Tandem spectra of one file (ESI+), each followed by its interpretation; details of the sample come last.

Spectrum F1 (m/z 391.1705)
strong (>30%): 149.0228 [C8H5O3+] 391.1719 [C19H28NaO7+ (precursor)]
medium (5-30%): 69.0694 [C5H9+] 189.0540 [C11H9O3+] 207.0644 [C11H11O4+ loss of C8H17NaO3] 235.0957 [C13H15O4+ loss of C6H13NaO3] 319.0771 [C14H16NaO7+ loss of C5H12]
weak (<5%): 71.0851 167.0335 [C8H7O4+] 217.0844 253.1056 275.1266 [C16H19O4+ loss of C3H9NaO3] 293.1370 [C16H21O5+ loss of C3H7NaO2] 331.1919 373.2003
Annotation?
Ion formula probably C19H28NaO7+. RT = 12.1 min

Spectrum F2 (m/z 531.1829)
strong (>30%): 149.0229 [C8H5O3+] 189.0541 [C11H9O3+] 193.0490 [C10H9O4+] 341.0645 [C18H13O7+ loss of C9H18O4] 385.0906 [C20H17O8+ loss of C7H14O3] 429.1167 [C22H21O9+ loss of C5H10O2] 473.1428 [C24H25O10+ loss of C3H6O]
medium (5-30%): 133.0280 [C8H5O2+] 143.0487 [C10H7O+] 171.0436 [C11H7O2+] 177.0543 [C10H9O3+] 233.0801 [C13H13O4+] 255.0855 [C12H15O6+] 281.1011 [C14H17O6+] 359.0749 [C18H15O8+ loss of C9H16O3] 369.0953 [C20H17O7+ loss of C7H14O4] 531.1827 [C27H31O11+ (precursor)]
weak (<5%): 175.0384 [C10H7O3+] 187.0749 207.0640 215.0696 263.0904 291.1010 381.0952 403.1002 425.1201 469.1473 471.1455
Identity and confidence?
Ion formula probably C27H31O11+. RT = 12.2 min

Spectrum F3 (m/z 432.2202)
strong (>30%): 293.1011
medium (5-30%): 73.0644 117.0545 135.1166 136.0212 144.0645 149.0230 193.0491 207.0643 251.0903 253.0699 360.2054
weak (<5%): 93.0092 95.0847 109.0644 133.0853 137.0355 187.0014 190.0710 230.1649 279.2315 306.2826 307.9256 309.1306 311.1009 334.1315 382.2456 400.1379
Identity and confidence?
By mass alone: 144.0645 C6H10NO3+, 135.1166 C10H15+, 117.0545 C5H9O3+, 73.0644 C4H9O+. RT = 12.2 min

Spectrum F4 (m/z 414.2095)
strong (>30%): 163.0386 [C9H7O3+] 207.0647 [C11H11O4+] 281.1014 [C14H17O6+ loss of C6H15NO2] 283.0806 [C13H15O7+ loss of C7H17NO] 323.1118
medium (5-30%): 115.0750 [C6H11O2+] 117.0542 [C5H9O3+] 149.0230 [C8H5O3+] 189.0542 [C11H9O3+] 307.1169 321.1323 [C17H21O6+ loss of C3H11NO2]
weak (<5%): 97.0644 [C6H9O+] 193.0490 [C10H9O4+] 279.1318
Identity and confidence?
Ion formula probably C20H32NO8+. Another ion of the same compound would help confirm this. RT = 12.2 min

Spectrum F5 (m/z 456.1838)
strong (>30%): 131.0699 [C6H11O3+] 155.0099 181.1581 [C12H21O+] 255.1944 [C15H27O3+]
medium (5-30%): 59.0489 [C3H7O+] 69.0653 73.0645 [C4H9O+] 90.0706 93.9075 117.0903 [C6H13O2+] 118.8895 140.1436 145.0850 [C7H13O3+] 163.1471 [C12H19+] 187.1096 193.0493 [C10H9O4+] 219.1095 224.8477 227.0266 261.0873 279.1207 [C15H19O5+ loss of C6H11NO5] 283.0770 315.2123 335.1599 342.1602 379.1887 412.2035 440.0508
What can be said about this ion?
Likely formula C21H26O10 ([M+NH4]+, ion C21H30NO10+). This scan alone may not settle the call. RT = 12.2 min

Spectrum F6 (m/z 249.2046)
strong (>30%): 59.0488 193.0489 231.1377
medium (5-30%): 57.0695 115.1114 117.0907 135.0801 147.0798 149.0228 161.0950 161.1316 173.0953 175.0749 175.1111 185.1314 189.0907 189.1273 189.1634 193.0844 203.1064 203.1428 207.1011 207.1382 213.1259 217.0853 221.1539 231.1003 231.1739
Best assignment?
Likely formula C13H28O4 ([M+H]+, ion C13H29O4+). RT = 12.2 min

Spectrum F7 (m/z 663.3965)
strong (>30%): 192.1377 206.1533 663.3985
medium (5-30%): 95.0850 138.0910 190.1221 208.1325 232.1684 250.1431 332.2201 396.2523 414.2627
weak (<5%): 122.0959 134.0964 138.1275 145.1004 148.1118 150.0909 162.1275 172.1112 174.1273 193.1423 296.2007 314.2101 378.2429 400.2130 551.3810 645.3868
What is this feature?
Candidate ion formulas, none certain: C39H55N2O7+ 0.58. Top candidate: [M+H]+ of C39H54N2O7. Under C39H55N2O7+: peaks explained: 414.2627 C25H36NO4+, 396.2523 C25H34NO3+, 332.2201 C20H30NO3+, 314.2101 C20H28NO2+, 250.1431 C14H20NO3+, 232.1684 C15H22NO+, 208.1325 C12H18NO2+, 206.1533 C13H20NO+, 192.1377 C12H18NO+, 190.1221 C12H16NO+, 138.0910 C8H12NO+, 134.0964 C9H12N+, 95.0850 C7H11+. RT = 12.3 min

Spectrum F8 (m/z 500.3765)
strong (>30%): 59.0488 [C3H7O+] 117.0906 [C6H13O2+]
medium (5-30%): 115.0749 [C6H11O2+] 175.1324 [C9H19O3+] 233.1742 [C12H25O4+]
weak (<5%): 57.0331 99.0799 [C6H11O+] 101.0959 131.0698 135.1013 [C6H15O3+]
Which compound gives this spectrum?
[M+NH4]+ of C24H50O9, probably PPG (8), CC(O)COC(C)COC(C)COC(C)COC(C)COC(C)COC(C)COC(C)CO. RT = 12.4 min.
Ranked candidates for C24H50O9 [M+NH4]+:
  PPG (8), CC(O)COC(C)COC(C)COC(C)COC(C)COC(C)COC(C)COC(C)CO (0.72)
  CC(O)COC(C)COC(C)COC(C)COCC(C)OCC(C)OCC(C)OCC(C)O (0.06)
  none of these (0.22)

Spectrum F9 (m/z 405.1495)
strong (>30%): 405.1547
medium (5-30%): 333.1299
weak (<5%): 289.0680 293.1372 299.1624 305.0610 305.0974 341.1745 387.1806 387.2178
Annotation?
Candidate ion formulas, none certain: C19H26NaO8+ 0.57; C25H25O3S+ 0.25; C16H30KO9+ 0.12. Top candidate: [M+Na]+ of C19H26O8. Under C19H26NaO8+: assigned ions: 333.1299 C16H22NaO6+, 305.0974 C14H18NaO6+, 305.0610 C13H14NaO7+, 293.1372 C16H21O5+, 289.0680 C13H14NaO6+. RT = 12.5 min

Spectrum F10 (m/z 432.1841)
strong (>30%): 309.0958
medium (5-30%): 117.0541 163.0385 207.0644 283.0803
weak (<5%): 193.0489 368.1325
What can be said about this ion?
Likely formula C19H26O10 ([M+NH4]+, ion C19H30NO10+). RT = 12.6 min

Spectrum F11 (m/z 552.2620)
strong (>30%): 69.0331 [C4H5O+] 155.0698 [C8H11O3+]
medium (5-30%): 87.0435 [C4H7O2+] 173.0802 [C8H13O4+] 191.0908 [C8H15O5+] 241.1056 [C12H17O5+] 259.1163 [C12H19O6+] 277.1280 [C12H21O7+] 552.2668 [C24H42NO13+ (precursor)]
weak (<5%): 105.0541 [C4H9O3+] 149.0219 184.0732 207.0645 345.1539 533.3294
Best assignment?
[M+NH4]+ of C24H38O13, probably CC(O)CC(=O)OC(C)CC(=O)OC(C)CC(=O)OC(C)CC(=O)OC(C)CC(=O)OC(C)CC(=O)O. RT = 12.6 min.
Ranked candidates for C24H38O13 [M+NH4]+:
  CC(O)CC(=O)OC(C)CC(=O)OC(C)CC(=O)OC(C)CC(=O)OC(C)CC(=O)OC(C)CC(=O)O (0.78)
  none of these (0.22)

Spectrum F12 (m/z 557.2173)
strong (>30%): 281.0988 [C12H18NaO6+] 299.1094 [C12H20NaO7+] 367.1353 [C16H24NaO8+ loss of C8H14O5] 385.1459 [C16H26NaO9+ loss of C8H12O4] 453.1716 [C20H30NaO10+ loss of C4H8O3] 471.1822 [C20H32NaO11+ loss of C4H6O2] 557.2182 [C24H38NaO13+ (precursor)]
medium (5-30%): 195.0623 [C8H12NaO4+] 213.0730 [C8H14NaO5+]
weak (<5%): 193.0486 539.1514
Identity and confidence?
[M+Na]+ of C24H38O13, probably CC(O)CC(=O)OC(C)CC(=O)OC(C)CC(=O)OC(C)CC(=O)OC(C)CC(=O)OC(C)CC(=O)O. RT = 12.6 min.
Ranked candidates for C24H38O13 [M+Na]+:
  CC(O)CC(=O)OC(C)CC(=O)OC(C)CC(=O)OC(C)CC(=O)OC(C)CC(=O)OC(C)CC(=O)O (0.79)
  none of these (0.21)

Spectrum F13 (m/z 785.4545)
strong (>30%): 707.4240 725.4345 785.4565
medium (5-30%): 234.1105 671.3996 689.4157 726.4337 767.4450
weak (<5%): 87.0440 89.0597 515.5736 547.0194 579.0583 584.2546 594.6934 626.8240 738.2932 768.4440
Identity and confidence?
Neutral losses: H2O to 767.4450, C2H4O2 to 725.4345. RT = 12.7 min

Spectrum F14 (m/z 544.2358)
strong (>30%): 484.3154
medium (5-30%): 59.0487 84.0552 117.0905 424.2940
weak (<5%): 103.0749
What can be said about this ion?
Ion formula probably C25H38NO12+. Another ion of the same compound would help confirm this. Some main peaks are unassigned, so the spectrum may be mixed. RT = 12.7 min

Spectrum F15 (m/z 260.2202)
strong (>30%): 88.0752 [C4H10NO+ loss of C10H20O2] 106.0857 [C4H12NO2+ (piece *N(CCO)CCO)] 199.1685 [C12H23O2+ loss of C2H7NO]
medium (5-30%): 242.2105 [C14H28NO2+ loss of H2O] 260.2210 [C14H30NO3+ (precursor)]
weak (<5%): 70.0647 155.1424
Identity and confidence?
[M+H]+ of C14H29NO3, probably N,N-bis(2-hydroxyethyl)decanamide, CCCCCCCCCC(=O)N(CCO)CCO. RT = 12.8 min.
Ranked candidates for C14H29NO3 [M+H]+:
  N,N-bis(2-hydroxyethyl)decanamide, CCCCCCCCCC(=O)N(CCO)CCO (0.77)
  none of these (0.23)

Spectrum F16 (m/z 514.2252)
strong (>30%): 131.0699 [C6H11O3+]
medium (5-30%): 59.0488 [C3H7O+] 87.0437 [C4H7O2+] 103.0749 [C5H11O2+] 115.0746 [C6H11O2+] 117.0907 [C6H13O2+] 145.0856 [C7H13O3+] 448.2708
weak (<5%): 73.0646 101.0593 117.0540 135.0802 149.0234 157.0853 175.1324 189.1105 193.0488 207.0637 [C11H11O4+] 245.1171 344.2186 482.3234
What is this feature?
Ion formula probably C24H36NO11+. This scan alone may not settle the call. RT = 12.9 min

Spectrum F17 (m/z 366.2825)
strong (>30%): 57.0332 [C3H5O+] 99.0800 [C6H11O+] 115.0749 [C6H11O2+] 157.1219 [C9H17O2+]
medium (5-30%): 59.0488 [C3H7O+] 81.0694 [C6H9+] 97.0645 [C6H9O+] 101.0958 [C6H13O+] 117.0907 [C6H13O2+] 175.1327 [C9H19O3+ loss of C9H21NO3] 215.1645 292.1544 331.1902 348.2163 349.1993
weak (<5%): 98.8600 159.0653 170.0440 193.0488 226.1076 233.1744 [C12H25O4+ loss of C6H15NO2] 264.2811 285.1845 301.1069 306.2072 310.1646 349.2570 [C18H37O6+ loss of NH3] 366.2802 [C18H40NO6+ (precursor)]
Annotation?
Tentatively C=CCOCC(C)OCC(C)OCC(C)OCC(C)OCC(C)O or a related isomer (C18H36O6, [M+NH4]+). RT = 12.9 min.
Ranked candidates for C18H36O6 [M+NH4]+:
  C=CCOCC(C)OCC(C)OCC(C)OCC(C)OCC(C)O (0.31)
  C=CCOC(C)COC(C)COC(C)COC(C)COC(C)CO (0.15)
  none of these (0.54)

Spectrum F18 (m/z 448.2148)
strong (>30%): 207.0646 [C11H11O4+] 237.0751 [C12H13O5+] 335.1115 [C17H19O7+ loss of C3H15NO3]
medium (5-30%): 177.0542 [C10H9O3+] 193.0490 [C10H9O4+] 219.0645 [C12H11O4+] 293.1012 303.0854 320.1119 336.1148
weak (<5%): 208.0680 238.0785 278.1014 309.0960 325.1273 352.1376
What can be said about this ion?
Ion formula probably C20H34NO10+. RT = 12.9 min

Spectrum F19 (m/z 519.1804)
strong (>30%): 255.0830 [C10H16NaO6+] 403.0985 [C18H20NaO9+ loss of C6H12O2] 519.1818 [C24H32NaO11+ (precursor)]
medium (5-30%): 305.0986 [C14H18NaO6+] 353.1557 [C16H26NaO7+ loss of C8H6O4] 500.2990
weak (<5%): 138.9998 [C4H4NaO4+] 139.0724 140.0701 157.0831 [C6H14NaO3+] 237.0724 254.1377 287.0876 403.1678 421.1812 [C20H30NaO8+ loss of C4H2O3] 440.2776 501.3019
Identity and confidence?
Likely formula C24H32O11 ([M+Na]+, ion C24H32NaO11+). RT = 13.0 min

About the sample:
Source given for the study: environmental samples
MS platform: LTQ Orbitrap Elite
Sample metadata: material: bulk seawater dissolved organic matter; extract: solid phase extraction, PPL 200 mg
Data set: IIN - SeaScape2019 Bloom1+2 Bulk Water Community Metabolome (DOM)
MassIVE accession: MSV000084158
